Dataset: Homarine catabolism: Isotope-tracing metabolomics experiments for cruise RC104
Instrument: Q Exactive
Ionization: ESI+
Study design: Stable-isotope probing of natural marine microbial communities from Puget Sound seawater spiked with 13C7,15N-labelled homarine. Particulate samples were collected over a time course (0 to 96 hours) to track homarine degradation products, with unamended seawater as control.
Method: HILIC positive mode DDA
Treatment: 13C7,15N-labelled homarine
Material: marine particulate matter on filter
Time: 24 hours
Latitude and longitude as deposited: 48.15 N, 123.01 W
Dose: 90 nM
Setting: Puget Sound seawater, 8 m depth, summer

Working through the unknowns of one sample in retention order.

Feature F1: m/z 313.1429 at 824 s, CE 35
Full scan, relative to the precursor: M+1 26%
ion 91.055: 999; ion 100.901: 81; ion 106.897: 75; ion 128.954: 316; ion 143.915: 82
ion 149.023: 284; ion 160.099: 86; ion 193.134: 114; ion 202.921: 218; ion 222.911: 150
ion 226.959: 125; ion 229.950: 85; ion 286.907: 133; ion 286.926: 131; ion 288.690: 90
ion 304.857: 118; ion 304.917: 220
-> [M+H]+ of C19H20O4; a weak lead is Benzyl butyl phthalate, CCCCOC(=O)c1ccccc1C(=O)OCc1ccccc1 or something close to it.

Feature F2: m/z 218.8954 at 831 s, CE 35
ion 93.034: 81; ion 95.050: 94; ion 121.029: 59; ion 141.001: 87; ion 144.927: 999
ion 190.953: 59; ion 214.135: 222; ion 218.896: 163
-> Reads as inorganic or metal-containing ion.

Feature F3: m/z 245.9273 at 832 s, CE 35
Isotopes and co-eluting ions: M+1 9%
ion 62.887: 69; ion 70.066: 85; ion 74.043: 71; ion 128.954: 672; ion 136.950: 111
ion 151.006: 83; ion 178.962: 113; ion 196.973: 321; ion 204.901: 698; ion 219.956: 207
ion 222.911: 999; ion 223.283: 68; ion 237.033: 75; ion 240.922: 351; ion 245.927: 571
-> Reads as inorganic or metal-containing ion.

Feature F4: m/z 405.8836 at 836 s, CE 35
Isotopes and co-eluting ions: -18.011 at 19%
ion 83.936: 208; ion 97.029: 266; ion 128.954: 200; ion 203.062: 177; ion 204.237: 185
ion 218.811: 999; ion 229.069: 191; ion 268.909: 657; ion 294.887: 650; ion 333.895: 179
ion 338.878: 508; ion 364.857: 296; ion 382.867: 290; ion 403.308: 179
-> Reads as inorganic or metal-containing ion.

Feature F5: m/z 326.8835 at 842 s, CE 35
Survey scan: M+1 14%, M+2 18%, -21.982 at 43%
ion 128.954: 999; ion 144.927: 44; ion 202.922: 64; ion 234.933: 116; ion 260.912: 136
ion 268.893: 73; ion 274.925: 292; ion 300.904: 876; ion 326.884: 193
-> Reads as inorganic or metal-containing ion.

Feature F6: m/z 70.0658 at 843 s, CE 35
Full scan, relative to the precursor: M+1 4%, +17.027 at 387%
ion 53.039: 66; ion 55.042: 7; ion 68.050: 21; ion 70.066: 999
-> Tentative composition C4H8N+.
Peaks: 70.066 C4H8N+ precursor; 53.039 C4H5+ (NH3 lost)

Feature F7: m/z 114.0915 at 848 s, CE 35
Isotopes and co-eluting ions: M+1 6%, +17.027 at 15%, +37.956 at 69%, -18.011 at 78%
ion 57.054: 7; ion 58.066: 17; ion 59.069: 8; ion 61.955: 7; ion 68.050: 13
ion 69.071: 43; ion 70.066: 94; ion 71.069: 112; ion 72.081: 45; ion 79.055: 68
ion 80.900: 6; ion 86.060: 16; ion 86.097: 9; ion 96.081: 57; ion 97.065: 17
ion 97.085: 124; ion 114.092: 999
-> Ion C6H12NO+, likely [M+H]+ of C6H11NO; structure open.
Peaks: 114.092 C6H12NO+ precursor; 97.065 C6H9O+ (NH3 lost); 96.081 C6H10N+ (H2O lost); 86.097 C5H12N+ (CO lost); 86.060 C4H8NO+ (C2H4 lost); 79.055 C6H7+ (H2O + NH3 lost); 72.081 C4H10N+ (C2H2O lost); 70.066 C4H8N+ (C2H4O lost); 69.071 C5H9+ (CH3NO lost); 68.050 C4H6N+ (C2H6O lost); 58.066 C3H8N+ (C3H4O lost)
Structure candidates, most likely first: Caprolactam, OC1=NCCCCC1 as [M+H]+ 0.11; 3-iminohexan-2-one, CCCC(=N)C(C)=O as [M+H]+ 0.11; Aminocaproic acid, NCCCCCC(=O)O as [M+H-H2O]+ 0.09; Leucine, CC(C)CC(N)C(=O)O as [M+H-H2O]+ 0.03; something else 0.66

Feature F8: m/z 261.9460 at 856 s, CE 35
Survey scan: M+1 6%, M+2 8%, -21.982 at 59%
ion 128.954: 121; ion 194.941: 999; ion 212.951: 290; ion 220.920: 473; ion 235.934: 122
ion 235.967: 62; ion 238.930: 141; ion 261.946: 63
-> Reads as inorganic or metal-containing ion.

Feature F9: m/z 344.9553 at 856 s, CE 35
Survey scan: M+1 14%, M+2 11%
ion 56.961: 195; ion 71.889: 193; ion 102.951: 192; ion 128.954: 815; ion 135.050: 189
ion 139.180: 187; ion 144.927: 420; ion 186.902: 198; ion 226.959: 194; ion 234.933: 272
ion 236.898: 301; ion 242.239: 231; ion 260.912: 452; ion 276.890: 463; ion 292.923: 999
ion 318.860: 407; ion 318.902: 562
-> Reads as inorganic or metal-containing ion.

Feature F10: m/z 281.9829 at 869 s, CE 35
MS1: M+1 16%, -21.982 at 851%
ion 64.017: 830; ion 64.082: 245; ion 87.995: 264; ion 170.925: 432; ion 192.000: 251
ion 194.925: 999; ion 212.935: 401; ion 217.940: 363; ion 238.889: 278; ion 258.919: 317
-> Reads as inorganic or metal-containing ion.

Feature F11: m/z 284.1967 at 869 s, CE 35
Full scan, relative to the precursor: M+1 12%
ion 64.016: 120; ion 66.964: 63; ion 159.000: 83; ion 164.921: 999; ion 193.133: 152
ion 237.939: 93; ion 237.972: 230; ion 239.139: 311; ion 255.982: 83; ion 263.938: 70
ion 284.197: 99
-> Reads as inorganic or metal-containing ion.

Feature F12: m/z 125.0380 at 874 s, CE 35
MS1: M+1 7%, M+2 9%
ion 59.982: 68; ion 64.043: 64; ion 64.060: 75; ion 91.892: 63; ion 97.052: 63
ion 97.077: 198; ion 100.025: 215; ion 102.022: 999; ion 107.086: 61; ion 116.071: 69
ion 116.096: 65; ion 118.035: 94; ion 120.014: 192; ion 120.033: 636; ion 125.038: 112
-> No confident formula. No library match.

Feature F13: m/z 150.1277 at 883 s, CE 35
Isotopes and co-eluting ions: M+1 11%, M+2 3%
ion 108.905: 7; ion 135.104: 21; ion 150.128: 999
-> Composition C10H16N+; not identified further. A better scan would help confirm this.
Peaks: 150.128 C10H16N+ precursor; 135.104 C9H13N+•

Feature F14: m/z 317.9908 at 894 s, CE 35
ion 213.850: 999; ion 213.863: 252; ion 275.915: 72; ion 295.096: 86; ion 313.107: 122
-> Reads as inorganic or metal-containing ion.

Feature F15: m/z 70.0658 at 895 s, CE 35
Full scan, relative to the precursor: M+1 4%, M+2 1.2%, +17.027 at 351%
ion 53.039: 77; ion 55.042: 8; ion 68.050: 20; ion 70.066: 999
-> Tentative composition C4H8N+.
Peaks: 70.066 C4H8N+ precursor; 53.039 C4H5+ (NH3 lost)

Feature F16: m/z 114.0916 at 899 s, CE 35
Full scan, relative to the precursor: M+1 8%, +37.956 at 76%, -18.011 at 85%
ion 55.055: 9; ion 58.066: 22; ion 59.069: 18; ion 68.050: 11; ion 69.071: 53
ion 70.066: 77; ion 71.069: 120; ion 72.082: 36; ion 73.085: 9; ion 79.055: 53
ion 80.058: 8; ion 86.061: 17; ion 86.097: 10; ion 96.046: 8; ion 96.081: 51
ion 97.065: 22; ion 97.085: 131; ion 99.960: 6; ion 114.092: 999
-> Ion C6H12NO+, likely [M+H]+ of C6H11NO; structure open.
Peaks: 114.092 C6H12NO+ precursor; 97.065 C6H9O+ (NH3 lost); 96.081 C6H10N+ (H2O lost); 86.097 C5H12N+ (CO lost); 86.061 C4H8NO+ (C2H4 lost); 79.055 C6H7+ (H2O + NH3 lost); 72.082 C4H10N+ (C2H2O lost); 70.066 C4H8N+ (C2H4O lost); 69.071 C5H9+ (CH3NO lost); 68.050 C4H6N+ (C2H6O lost); 58.066 C3H8N+ (C3H4O lost); 55.055 C4H7+ (C2H5NO lost)
Structure candidates, most likely first: Caprolactam, OC1=NCCCCC1 as [M+H]+ 0.11; 3-iminohexan-2-one, CCCC(=N)C(C)=O as [M+H]+ 0.11; Aminocaproic acid, NCCCCCC(=O)O as [M+H-H2O]+ 0.09; Leucine, CC(C)CC(N)C(=O)O as [M+H-H2O]+ 0.03; something else 0.66
